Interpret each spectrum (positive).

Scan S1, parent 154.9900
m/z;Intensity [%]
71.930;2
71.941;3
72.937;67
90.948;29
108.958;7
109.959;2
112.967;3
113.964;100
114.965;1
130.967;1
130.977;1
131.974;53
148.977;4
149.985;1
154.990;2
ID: Likely inorganic or metal-containing ion. Estimated probability 0.80. RT 6.8 min.

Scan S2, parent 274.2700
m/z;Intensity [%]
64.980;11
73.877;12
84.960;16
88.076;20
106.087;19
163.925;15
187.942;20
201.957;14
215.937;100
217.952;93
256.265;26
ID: No formula scored well. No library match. RT 6.8 min.

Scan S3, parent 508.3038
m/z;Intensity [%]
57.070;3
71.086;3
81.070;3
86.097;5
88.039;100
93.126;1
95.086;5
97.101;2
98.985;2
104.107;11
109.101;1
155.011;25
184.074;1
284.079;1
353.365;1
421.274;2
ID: Tentative composition C24H47NO8P+. Class: Glycerophospholipids. Estimated probability 0.81. RT 6.9 min.
Peak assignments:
- 155.011 C3H8O5P+
- 104.107 C5H14NO+
- 95.086 C7H11+
- 88.039 C3H6NO2+
- 86.097 C5H12N+

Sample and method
Organism: Mus musculus
Acquired on: Q Exactive
Preparation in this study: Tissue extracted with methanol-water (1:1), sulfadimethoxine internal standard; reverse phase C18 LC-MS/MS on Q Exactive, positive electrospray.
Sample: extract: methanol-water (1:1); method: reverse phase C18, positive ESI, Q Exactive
Study: ABX 3D Mouse Plates 1-16
Tags: 3DMouse
